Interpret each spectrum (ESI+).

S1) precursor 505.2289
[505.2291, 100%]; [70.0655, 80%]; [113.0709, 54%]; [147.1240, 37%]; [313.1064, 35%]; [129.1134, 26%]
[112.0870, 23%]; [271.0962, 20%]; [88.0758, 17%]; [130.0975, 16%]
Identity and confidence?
By mass alone: 147.1240 C5H15N4O+, 113.0709 C5H9N2O+, 88.0758 C4H10NO+, 70.0655 C4H8N+. Candidate ion formulas, none certain: C24H33N4O8+ (100% of fragment height). RT 140 s.

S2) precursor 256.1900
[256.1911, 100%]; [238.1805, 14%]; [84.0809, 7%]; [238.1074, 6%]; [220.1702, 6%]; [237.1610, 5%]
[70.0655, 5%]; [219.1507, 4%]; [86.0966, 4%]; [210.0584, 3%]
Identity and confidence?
C14H26NO3+; most likely C14H25NO3 as [M+H]+. No structure assigned. RT 108 s.
Peak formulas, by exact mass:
70.0655: C4H8N+ (loss of C10H18O3)
84.0809: C5H10N+ (loss of C9H16O3)
86.0966: C5H12N+ (loss of C9H14O3)
220.1702: C14H22NO+ (loss of 2 H2O)
238.1805: C14H24NO2+ (loss of H2O)
256.1911: precursor

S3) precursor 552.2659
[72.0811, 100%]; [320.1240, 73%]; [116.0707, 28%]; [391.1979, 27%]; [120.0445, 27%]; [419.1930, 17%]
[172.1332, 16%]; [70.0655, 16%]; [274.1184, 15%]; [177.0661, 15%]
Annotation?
By mass alone: 116.0707 C5H10NO2+, 72.0811 C4H10N+, 70.0655 C4H8N+. RT 123 s.

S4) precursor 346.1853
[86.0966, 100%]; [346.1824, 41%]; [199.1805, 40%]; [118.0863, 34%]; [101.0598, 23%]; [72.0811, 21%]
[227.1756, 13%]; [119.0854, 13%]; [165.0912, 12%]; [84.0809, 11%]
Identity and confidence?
C16H28NO7+; most likely C16H27NO7 as [M+H]+. No structure assigned. Likely class: Fatty Acyls. This scan alone may not settle the call. RT 84 s.
Peak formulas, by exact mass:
72.0811: C4H10N+
84.0809: C5H10N+
86.0966: C5H12N+
101.0598: C5H9O2+
118.0863: C5H12NO2+
119.0854: C9H11+
165.0912: C10H13O2+ (loss of C6H15NO5)
346.1824: precursor

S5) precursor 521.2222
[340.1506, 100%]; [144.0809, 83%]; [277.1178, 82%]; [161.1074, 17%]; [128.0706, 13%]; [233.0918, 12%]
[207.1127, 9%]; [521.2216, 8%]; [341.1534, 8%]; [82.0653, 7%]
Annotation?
By mass alone: 144.0809 C10H10N+, 82.0653 C5H8N+. RT 86 s.

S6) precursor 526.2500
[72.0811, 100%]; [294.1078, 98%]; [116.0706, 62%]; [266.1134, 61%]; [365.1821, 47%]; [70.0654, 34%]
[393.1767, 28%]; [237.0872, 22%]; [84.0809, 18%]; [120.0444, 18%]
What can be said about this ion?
By mass alone: 116.0706 C5H10NO2+, 84.0809 C5H10N+, 72.0811 C4H10N+, 70.0654 C4H8N+. RT 106 s.

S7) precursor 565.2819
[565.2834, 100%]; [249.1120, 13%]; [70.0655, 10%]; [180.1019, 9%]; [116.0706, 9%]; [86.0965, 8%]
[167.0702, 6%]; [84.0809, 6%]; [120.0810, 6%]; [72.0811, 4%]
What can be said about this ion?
By mass alone: 120.0810 C8H10N+, 116.0706 C5H10NO2+, 86.0965 C5H12N+, 84.0809 C5H10N+, 72.0811 C4H10N+, 70.0655 C4H8N+. RT 137 s.

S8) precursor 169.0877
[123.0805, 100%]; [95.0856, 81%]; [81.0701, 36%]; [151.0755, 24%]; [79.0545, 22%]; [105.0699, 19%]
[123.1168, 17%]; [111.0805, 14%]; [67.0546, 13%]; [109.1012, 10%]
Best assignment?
C9H13O3+; most likely C9H12O3 as [M+H]+. No structure assigned. RT 125 s.
Peak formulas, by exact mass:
67.0546: C5H7+ (loss of C4H6O3)
79.0545: C6H7+ (loss of C3H6O3)
81.0701: C6H9+ (loss of C3H4O3)
95.0856: C7H11+ (loss of C2H2O3)
105.0699: C8H9+ (loss of CH2O2 + H2O)
111.0805: C7H11O+ (loss of C2H2O2)
123.0805: C8H11O+ (loss of CH2O2)
151.0755: C9H11O2+ (loss of H2O)

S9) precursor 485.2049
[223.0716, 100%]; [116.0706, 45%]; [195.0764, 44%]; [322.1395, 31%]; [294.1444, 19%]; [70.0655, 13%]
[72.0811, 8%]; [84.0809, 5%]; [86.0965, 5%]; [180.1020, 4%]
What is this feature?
By mass alone: 116.0706 C5H10NO2+, 84.0809 C5H10N+, 72.0811 C4H10N+, 70.0655 C4H8N+. RT 136 s.

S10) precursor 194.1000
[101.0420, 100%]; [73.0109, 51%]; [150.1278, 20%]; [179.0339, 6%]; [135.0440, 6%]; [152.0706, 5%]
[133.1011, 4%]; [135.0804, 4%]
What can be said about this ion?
C11H16NS+; most likely C11H15NS as [M+H]+. No structure assigned. RT 104 s.
Peak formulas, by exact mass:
73.0109: C3H5S+ (loss of C8H11N)
101.0420: C5H9S+ (loss of C6H7N)
150.1278: C10H16N+ (loss of CS)
Chance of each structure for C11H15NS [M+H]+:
N-phenylthian-4-amine, c1ccc(NC2CCSCC2)cc1: 0.19
N-phenylthian-3-amine, c1ccc(NC2CCCSC2)cc1: 0.07
N-phenylthian-2-amine, c1ccc(NC2CCCCS2)cc1: 0.05
not listed: 0.69

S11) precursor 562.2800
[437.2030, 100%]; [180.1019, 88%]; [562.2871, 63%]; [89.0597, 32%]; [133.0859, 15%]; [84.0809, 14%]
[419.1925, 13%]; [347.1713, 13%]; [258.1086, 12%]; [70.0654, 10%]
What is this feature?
By mass alone: 89.0597 C4H9O2+, 84.0809 C5H10N+, 70.0654 C4H8N+. RT 160 s.

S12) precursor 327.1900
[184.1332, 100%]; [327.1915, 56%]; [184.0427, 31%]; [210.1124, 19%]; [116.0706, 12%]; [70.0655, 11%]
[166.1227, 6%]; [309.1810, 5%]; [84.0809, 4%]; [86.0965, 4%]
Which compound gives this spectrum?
Ion formula probably C16H27N2O5+. RT 110 s.
Peak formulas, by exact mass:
70.0655: C4H8N+
84.0809: C5H10N+
116.0706: C5H10NO2+
166.1227: C10H16NO+ (loss of C6H11NO4)
184.1332: C10H18NO2+ (loss of C6H9NO3)
210.1124: C11H16NO3+ (loss of C5H11NO2)
309.1810: C16H25N2O4+ (loss of H2O)
327.1915: precursor

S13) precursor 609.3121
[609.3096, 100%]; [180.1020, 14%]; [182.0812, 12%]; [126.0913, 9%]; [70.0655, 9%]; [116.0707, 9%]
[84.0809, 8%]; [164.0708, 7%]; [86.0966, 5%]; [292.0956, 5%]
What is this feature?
By mass alone: 116.0707 C5H10NO2+, 86.0966 C5H12N+, 84.0809 C5H10N+, 70.0655 C4H8N+. RT 142 s.

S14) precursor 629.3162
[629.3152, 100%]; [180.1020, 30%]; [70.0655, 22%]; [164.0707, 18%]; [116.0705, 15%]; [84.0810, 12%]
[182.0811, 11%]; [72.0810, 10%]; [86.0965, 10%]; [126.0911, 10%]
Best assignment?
By mass alone: 116.0705 C5H10NO2+, 86.0965 C5H12N+, 84.0810 C5H10N+, 72.0810 C4H10N+, 70.0655 C4H8N+. RT 148 s.

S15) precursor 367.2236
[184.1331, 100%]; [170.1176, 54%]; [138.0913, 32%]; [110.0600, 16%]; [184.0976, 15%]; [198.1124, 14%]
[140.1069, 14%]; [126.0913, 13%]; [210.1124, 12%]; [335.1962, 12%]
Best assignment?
Neutral losses: CH4O to 335.1962. Candidate ion formulas, none certain: C19H31N2O5+ (100% of fragment height). If right, neutral C19H30N2O5, [M+H]+. If C19H31N2O5+: fragments: 335.1962 C18H27N2O4+, 210.1124 C11H16NO3+, 198.1124 C10H16NO3+, 184.1331 C10H18NO2+, 184.0976 C9H14NO3+, 170.1176 C9H16NO2+, 140.1069 C8H14NO+, 138.0913 C8H12NO+, 126.0913 C7H12NO+, 110.0600 C6H8NO+. RT 146 s.

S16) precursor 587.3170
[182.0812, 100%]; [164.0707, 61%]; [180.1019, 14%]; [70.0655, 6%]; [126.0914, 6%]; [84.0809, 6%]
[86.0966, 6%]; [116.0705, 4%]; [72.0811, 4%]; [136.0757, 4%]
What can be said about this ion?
By mass alone: 86.0966 C5H12N+, 84.0809 C5H10N+, 70.0655 C4H8N+. RT 159 s.

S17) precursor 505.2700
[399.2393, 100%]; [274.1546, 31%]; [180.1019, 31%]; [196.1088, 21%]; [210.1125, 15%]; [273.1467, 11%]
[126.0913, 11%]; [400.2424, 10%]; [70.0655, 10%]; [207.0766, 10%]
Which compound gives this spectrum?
By mass alone: 70.0655 C4H8N+. Candidate ion formulas, none certain: C30H37N2O5+ (100% of fragment height). RT 159 s.

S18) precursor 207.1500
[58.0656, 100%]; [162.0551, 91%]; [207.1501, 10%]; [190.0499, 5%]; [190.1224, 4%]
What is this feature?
Tentatively Norlidocaine, CCNCC(=O)Nc1c(C)cccc1C or a related isomer (C12H18N2O, [M+H]+). RT 96 s.
Peak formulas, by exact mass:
58.0656: C3H8N+ (loss of C9H11NO)
207.1501: precursor
Chance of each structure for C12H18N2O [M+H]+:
Norlidocaine, CCNCC(=O)Nc1c(C)cccc1C: 0.33
2-amino-2',6'-butyroxylidide, CCC(N)C(=O)Nc1c(C)cccc1C: 0.04
not listed: 0.63

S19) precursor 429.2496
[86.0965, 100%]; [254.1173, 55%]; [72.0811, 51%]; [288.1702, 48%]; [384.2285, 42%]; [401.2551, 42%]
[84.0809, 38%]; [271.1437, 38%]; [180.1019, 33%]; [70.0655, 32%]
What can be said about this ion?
Ion formula probably C23H33N4O4+. RT 151 s.
Peak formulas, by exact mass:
70.0655: C4H8N+
72.0811: C4H10N+
84.0809: C5H10N+
86.0965: C5H12N+
180.1019: C10H14NO2+
254.1173: C16H16NO2+ (loss of C7H17N3O2)
271.1437: C16H19N2O2+ (loss of C7H14N2O2)
288.1702: C16H22N3O2+ (loss of C7H11NO2)
384.2285: C22H30N3O3+ (loss of CH3NO)
401.2551: C22H33N4O3+ (loss of CO)

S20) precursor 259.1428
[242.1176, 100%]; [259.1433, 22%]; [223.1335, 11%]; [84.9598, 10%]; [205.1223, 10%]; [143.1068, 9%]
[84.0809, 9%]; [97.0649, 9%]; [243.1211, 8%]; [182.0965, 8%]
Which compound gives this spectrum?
Neutral losses: NH3 to 242.1176. Candidate ion formulas, none certain: C15H19N2O2+ (80% of fragment height). If right, neutral C15H18N2O2, [M+H]+. If C15H19N2O2+: peaks explained: 242.1176 C15H16NO2+, 205.1223 C13H17O2+, 182.0965 C13H12N+, 143.1068 C8H15O2+, 97.0649 C6H9O+, 84.0809 C5H10N+. RT 127 s.

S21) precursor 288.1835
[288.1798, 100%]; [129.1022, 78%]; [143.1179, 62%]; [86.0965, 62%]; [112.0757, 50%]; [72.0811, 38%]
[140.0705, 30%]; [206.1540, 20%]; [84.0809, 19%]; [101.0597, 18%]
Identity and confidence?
By mass alone: 86.0965 C5H12N+, 84.0809 C5H10N+, 72.0811 C4H10N+. RT 107 s.

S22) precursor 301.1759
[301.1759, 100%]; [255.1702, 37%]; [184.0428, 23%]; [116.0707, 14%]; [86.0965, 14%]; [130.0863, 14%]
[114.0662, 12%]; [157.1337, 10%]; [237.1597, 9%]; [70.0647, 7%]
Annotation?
Ion formula probably C14H25N2O5+. Likely class: Carboxylic acids and derivatives. RT 99 s.
Peak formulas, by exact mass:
70.0647: C4H8N+
86.0965: C5H12N+
116.0707: C5H10NO2+ (loss of C9H15NO3)
130.0863: C6H12NO2+ (loss of C8H13NO3)
157.1337: C8H17N2O+ (loss of C6H8O4)
237.1597: C13H21N2O2+ (loss of CH2O2 + H2O)
255.1702: C13H23N2O3+ (loss of CH2O2)
301.1759: precursor

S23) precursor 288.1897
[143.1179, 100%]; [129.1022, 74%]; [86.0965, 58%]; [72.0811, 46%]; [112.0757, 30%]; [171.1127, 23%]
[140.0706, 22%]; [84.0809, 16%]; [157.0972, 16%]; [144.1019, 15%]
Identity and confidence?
Candidate ion formulas, none certain: C13H26N3O4+ (93% of fragment height). If right, neutral C13H25N3O4, [M+H]+. If C13H26N3O4+: fragments: 171.1127 C8H15N2O2+, 157.0972 C7H13N2O2+, 144.1019 C7H14NO2+, 143.1179 C7H15N2O+, 140.0706 C7H10NO2+, 129.1022 C6H13N2O+, 112.0757 C6H10NO+, 86.0965 C5H12N+, 84.0809 C5H10N+, 72.0811 C4H10N+. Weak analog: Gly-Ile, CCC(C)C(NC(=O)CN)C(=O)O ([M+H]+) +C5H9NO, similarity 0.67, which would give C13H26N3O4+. RT 101 s.

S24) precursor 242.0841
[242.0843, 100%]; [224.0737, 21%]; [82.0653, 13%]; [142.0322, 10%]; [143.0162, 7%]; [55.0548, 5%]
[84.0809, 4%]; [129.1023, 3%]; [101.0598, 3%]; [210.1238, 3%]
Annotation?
Neutral losses: H2O to 224.0737. Candidate ion formulas, none certain: C11H16NO3S+ (87% of fragment height). If right, neutral C11H15NO3S, [M+H]+. If C11H16NO3S+: fragments: 224.0737 C11H14NO2S+, 143.0162 C6H7O2S+, 142.0322 C6H8NOS+, 101.0598 C5H9O2+, 84.0809 C5H10N+, 82.0653 C5H8N+, 55.0548 C4H7+. RT 86 s.

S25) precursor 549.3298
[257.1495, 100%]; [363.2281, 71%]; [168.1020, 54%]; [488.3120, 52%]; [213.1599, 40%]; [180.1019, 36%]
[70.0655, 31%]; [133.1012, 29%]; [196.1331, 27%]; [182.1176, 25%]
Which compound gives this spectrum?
By mass alone: 133.1012 C10H13+, 70.0655 C4H8N+. RT 139 s.

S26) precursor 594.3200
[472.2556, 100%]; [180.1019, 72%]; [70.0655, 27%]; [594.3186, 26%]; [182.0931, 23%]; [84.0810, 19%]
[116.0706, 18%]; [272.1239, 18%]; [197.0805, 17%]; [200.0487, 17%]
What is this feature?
By mass alone: 116.0706 C5H10NO2+, 84.0810 C5H10N+, 70.0655 C4H8N+. RT 153 s.

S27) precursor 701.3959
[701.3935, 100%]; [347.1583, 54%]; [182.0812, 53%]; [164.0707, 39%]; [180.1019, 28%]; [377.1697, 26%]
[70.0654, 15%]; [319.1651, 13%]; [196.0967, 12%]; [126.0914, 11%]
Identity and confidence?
By mass alone: 70.0654 C4H8N+. RT 156 s.

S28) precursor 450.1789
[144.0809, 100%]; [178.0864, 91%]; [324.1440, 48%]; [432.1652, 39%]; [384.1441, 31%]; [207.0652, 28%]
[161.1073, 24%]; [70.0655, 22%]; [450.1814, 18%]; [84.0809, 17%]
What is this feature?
By mass alone: 144.0809 C10H10N+, 84.0809 C5H10N+, 70.0655 C4H8N+. RT 88 s.

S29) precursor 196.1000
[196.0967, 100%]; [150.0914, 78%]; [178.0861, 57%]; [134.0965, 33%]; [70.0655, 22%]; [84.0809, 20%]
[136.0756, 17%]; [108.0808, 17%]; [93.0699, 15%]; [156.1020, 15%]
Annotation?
Not annotated. RT 91 s.

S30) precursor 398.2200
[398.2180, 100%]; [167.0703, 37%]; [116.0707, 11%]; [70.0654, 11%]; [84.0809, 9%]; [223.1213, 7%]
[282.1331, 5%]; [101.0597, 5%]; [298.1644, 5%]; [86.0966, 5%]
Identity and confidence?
By mass alone: 116.0707 C5H10NO2+, 86.0966 C5H12N+, 84.0809 C5H10N+, 70.0654 C4H8N+. RT 101 s.

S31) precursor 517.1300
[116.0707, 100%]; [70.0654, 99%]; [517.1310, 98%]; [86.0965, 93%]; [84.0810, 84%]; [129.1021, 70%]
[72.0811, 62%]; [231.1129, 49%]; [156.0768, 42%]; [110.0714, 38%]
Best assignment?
By mass alone: 116.0707 C5H10NO2+, 86.0965 C5H12N+, 84.0810 C5H10N+, 72.0811 C4H10N+, 70.0654 C4H8N+. RT 110 s.

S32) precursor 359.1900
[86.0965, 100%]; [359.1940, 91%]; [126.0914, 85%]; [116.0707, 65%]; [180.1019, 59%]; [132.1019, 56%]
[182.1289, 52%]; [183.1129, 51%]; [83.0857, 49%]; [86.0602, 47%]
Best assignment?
By mass alone: 116.0707 C5H10NO2+, 86.0965 C5H12N+, 86.0602 C4H8NO+, 83.0857 C6H11+. RT 99 s.

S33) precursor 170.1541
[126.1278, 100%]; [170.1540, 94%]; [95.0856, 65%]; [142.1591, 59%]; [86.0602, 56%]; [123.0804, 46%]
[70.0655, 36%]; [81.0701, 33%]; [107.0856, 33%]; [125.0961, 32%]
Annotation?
C10H20NO+; most likely C10H19NO as [M+H]+. No structure assigned. RT 119 s.
Peak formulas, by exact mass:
70.0655: C4H8N+ (loss of C6H12O)
81.0701: C6H9+ (loss of C4H11NO)
86.0602: C4H8NO+ (loss of C6H12)
95.0856: C7H11+ (loss of C3H9NO)
107.0856: C8H11+ (loss of C2H9NO)
125.0961: C8H13O+ (loss of C2H7N)
126.1278: C8H16N+ (loss of C2H4O)
142.1591: C9H20N+ (loss of CO)
170.1540: precursor

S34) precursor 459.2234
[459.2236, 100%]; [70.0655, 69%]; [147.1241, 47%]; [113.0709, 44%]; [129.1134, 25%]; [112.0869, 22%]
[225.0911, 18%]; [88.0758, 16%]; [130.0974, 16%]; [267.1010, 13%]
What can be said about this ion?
Ion formula probably C23H31N4O6+. Another ion of the same compound would help confirm this. RT 149 s.
Peak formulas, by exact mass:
70.0655: C4H8N+
88.0758: C4H10NO+
112.0869: C5H10N3+
113.0709: C5H9N2O+
129.1134: C5H13N4+
130.0974: C5H12N3O+
147.1241: C5H15N4O+
225.0911: C15H13O2+
267.1010: C17H15O3+ (loss of C6H16N4O3)
459.2236: precursor

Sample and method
Source: Homo sapiens
Mass spectrometer: Q Exactive
Study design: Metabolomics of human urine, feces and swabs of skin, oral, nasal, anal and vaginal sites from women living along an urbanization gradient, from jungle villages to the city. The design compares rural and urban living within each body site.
Method: C18 positive ESI, Q Exactive
Material: feces
Clinical group: healthy
Extract: ethanol-water (9:1)
Dataset: Amerindians UrbanizationGradient
